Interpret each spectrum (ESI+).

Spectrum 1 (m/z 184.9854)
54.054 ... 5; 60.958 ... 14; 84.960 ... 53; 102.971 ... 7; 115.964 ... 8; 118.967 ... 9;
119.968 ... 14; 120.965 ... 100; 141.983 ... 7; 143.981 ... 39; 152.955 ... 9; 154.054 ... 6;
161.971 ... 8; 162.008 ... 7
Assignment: Reads as inorganic or metal-containing ion. (p = 0.80). Elutes at 6.8 min.

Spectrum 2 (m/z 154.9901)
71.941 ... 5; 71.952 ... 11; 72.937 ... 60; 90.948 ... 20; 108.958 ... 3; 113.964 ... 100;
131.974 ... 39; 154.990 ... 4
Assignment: Reads as inorganic or metal-containing ion. (p = 0.80). Elutes at 7.0 min.

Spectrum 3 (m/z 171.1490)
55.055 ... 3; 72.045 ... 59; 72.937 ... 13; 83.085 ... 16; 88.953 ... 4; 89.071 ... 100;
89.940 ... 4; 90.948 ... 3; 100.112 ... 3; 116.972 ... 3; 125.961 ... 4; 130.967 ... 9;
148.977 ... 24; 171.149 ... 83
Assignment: Tentatively 3-Cyclohexyl-1,1-dimethylurea, CN(C)C(=O)NC1CCCCC1 (C9H18N2O, [M+H]+). (p = 0.58). Elutes at 7.1 min.
Possible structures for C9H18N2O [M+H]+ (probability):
3-Cyclohexyl-1,1-dimethylurea, CN(C)C(=O)NC1CCCCC1: 0.58
something else: 0.42
Peaks:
171.149 precursor
89.071 C3H9N2O+
83.085 C6H11+
72.045 C3H6NO+

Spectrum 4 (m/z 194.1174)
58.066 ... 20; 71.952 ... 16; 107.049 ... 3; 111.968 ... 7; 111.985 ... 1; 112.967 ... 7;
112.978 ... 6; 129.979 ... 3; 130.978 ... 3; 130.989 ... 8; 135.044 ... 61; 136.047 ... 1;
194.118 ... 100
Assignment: Likely formula C11H16NO2 ([M]+, ion C11H16NO2+). (p = 0.81). Elutes at 7.1 min.
Possible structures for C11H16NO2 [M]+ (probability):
(4-carboxyphenyl)methyl-trimethylazanium, C[N+](C)(C)Cc1ccc(C(=O)O)cc1: 0.48
(3-carboxyphenyl)methyl-trimethylazanium, C[N+](C)(C)Cc1cccc(C(=O)O)c1: 0.03
something else: 0.49
Peaks:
194.118 precursor
135.044 C8H7O2+
107.049 C7H7O+
58.066 C3H8N+

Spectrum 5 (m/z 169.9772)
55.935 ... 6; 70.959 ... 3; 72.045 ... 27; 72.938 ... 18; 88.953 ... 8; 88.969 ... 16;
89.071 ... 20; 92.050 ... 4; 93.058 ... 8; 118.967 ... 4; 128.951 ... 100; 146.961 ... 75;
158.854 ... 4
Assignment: Reads as inorganic or metal-containing ion. (p = 0.80). Elutes at 7.1 min.

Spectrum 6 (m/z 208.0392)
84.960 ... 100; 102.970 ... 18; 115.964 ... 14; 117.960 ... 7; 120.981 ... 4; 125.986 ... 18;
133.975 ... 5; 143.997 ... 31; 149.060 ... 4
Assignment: Likely calcium adduct ion: CaC7H10N3O2+. (p = 0.80). Elutes at 7.1 min.

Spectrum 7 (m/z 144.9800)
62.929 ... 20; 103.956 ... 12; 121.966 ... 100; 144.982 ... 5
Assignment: Reads as inorganic or metal-containing ion. This scan alone may not settle the call. (p = 0.78). Elutes at 7.2 min.

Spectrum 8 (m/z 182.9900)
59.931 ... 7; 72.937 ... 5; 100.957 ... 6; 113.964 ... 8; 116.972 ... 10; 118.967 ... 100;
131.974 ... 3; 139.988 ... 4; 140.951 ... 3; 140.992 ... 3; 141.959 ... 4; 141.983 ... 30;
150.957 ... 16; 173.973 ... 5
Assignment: Reads as inorganic or metal-containing ion. (p = 0.80). Elutes at 7.2 min.

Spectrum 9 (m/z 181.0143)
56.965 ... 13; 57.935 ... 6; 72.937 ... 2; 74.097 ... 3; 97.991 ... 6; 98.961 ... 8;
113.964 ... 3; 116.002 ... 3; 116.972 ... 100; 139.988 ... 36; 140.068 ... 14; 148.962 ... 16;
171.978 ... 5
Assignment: Reads as inorganic or metal-containing ion. (p = 0.80). Elutes at 7.2 min.

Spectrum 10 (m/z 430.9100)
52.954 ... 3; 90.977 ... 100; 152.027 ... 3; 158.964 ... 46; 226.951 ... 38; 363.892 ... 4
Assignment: Reads as inorganic or metal-containing ion. (p = 0.80). Elutes at 7.2 min.

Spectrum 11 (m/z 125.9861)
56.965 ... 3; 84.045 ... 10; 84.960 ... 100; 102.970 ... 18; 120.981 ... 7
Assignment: Likely calcium adduct ion: CaC3H4NO2+. (p = 0.65). Elutes at 7.3 min.

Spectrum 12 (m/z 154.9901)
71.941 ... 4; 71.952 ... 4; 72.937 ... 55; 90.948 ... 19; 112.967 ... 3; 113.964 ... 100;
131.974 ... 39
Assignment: Reads as inorganic or metal-containing ion. (p = 0.80). Elutes at 7.5 min.

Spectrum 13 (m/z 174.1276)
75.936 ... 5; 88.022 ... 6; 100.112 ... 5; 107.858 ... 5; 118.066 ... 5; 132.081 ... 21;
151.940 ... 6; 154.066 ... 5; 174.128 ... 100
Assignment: Likely formula C12H15N ([M+H]+, ion C12H16N+). Elutes at 7.5 min.

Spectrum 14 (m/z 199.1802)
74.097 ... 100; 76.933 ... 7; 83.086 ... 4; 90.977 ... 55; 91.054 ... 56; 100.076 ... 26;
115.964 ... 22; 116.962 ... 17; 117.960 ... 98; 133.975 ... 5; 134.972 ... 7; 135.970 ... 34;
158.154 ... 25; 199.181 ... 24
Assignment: Tentative composition C11H23N2O+. This scan alone may not settle the call. Elutes at 7.5 min.

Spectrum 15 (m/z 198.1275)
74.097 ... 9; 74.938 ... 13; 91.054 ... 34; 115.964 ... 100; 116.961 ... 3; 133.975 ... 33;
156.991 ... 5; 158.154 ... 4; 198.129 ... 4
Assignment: Ion formula C14H16N+; adduct and structure open. Some main peaks are unassigned, so the spectrum may be mixed. Elutes at 7.5 min.

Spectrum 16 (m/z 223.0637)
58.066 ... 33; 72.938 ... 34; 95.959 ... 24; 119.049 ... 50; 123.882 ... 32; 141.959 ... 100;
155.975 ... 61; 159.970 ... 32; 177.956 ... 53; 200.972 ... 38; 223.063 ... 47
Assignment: Reads as inorganic or metal-containing ion. This scan alone may not settle the call. (p = 0.78). Elutes at 7.6 min.

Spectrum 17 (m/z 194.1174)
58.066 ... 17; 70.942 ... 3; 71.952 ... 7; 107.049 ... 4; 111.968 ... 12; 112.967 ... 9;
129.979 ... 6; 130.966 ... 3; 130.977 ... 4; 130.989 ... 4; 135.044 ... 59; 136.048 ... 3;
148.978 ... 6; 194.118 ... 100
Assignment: Likely formula C11H16NO2 ([M]+, ion C11H16NO2+). (p = 0.75). Elutes at 7.6 min.
Possible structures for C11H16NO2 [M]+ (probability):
(4-carboxyphenyl)methyl-trimethylazanium, C[N+](C)(C)Cc1ccc(C(=O)O)cc1: 0.53
something else: 0.47
Peaks:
194.118 precursor
135.044 C8H7O2+
107.049 C7H7O+
58.066 C3H8N+

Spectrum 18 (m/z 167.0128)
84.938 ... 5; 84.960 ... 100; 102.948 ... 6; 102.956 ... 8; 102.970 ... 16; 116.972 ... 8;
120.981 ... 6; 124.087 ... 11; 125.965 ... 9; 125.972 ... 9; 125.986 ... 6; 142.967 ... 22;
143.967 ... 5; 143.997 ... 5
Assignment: Reads as inorganic or metal-containing ion. (p = 0.80). Elutes at 7.6 min.

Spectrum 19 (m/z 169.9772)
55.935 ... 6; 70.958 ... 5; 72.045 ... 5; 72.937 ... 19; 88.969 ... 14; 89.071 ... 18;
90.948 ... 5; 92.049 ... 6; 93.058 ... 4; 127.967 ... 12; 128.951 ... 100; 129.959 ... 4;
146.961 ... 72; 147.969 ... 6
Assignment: Reads as inorganic or metal-containing ion. (p = 0.80). Elutes at 7.6 min.

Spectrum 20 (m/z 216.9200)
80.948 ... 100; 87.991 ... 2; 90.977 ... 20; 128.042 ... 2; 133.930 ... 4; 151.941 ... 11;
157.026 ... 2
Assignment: Reads as inorganic or metal-containing ion. (p = 0.80). Elutes at 7.6 min.

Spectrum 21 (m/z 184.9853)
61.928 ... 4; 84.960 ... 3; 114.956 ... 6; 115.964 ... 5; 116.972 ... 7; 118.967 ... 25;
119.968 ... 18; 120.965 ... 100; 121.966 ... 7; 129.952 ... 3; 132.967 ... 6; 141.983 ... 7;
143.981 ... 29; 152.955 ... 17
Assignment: Reads as inorganic or metal-containing ion. (p = 0.80). Elutes at 7.7 min.

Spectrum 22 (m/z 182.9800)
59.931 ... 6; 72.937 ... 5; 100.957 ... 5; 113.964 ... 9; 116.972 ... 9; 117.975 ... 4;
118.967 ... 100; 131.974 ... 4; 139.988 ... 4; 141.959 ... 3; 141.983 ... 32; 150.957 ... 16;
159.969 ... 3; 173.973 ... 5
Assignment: Reads as inorganic or metal-containing ion. (p = 0.80). Elutes at 7.7 min.

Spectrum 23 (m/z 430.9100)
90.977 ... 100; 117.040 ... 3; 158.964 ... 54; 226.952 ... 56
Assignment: Reads as inorganic or metal-containing ion. (p = 0.80). Elutes at 7.7 min.

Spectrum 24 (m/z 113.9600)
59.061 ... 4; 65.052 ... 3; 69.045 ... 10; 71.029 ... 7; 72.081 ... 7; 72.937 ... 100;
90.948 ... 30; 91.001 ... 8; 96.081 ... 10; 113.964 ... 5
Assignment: Reads as inorganic or metal-containing ion. (p = 0.80). Elutes at 7.7 min.

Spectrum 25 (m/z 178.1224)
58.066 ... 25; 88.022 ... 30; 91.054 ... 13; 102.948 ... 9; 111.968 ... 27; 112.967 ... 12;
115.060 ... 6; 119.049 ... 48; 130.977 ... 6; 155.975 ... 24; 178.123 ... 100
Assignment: Ion formula C11H16NO+; adduct and structure open. This scan alone may not settle the call. Elutes at 7.8 min.

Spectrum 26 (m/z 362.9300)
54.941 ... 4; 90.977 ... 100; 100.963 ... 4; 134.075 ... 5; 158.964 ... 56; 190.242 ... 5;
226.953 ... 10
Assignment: Likely salt cluster ion: C2H9O10SNa6+. (p = 0.97). Elutes at 7.8 min.

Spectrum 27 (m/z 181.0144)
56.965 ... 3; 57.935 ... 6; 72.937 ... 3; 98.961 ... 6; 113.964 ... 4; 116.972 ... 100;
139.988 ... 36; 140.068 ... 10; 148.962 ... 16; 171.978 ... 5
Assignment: Reads as inorganic or metal-containing ion. (p = 0.80). Elutes at 7.8 min.

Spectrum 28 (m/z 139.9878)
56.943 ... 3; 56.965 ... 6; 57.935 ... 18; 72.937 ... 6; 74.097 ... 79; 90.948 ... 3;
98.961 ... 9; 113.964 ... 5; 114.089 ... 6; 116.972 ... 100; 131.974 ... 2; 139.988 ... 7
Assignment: Reads as inorganic or metal-containing ion. This scan alone may not settle the call. (p = 0.78). Elutes at 7.9 min.

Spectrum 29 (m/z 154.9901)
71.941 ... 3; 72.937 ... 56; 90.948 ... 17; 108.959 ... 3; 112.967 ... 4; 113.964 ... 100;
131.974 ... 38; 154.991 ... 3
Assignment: Reads as inorganic or metal-containing ion. (p = 0.80). Elutes at 8.0 min.

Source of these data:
Mass spectrometer: Q Exactive
Run type: blank
Project: ONR Primary - Rat - fecal
MassIVE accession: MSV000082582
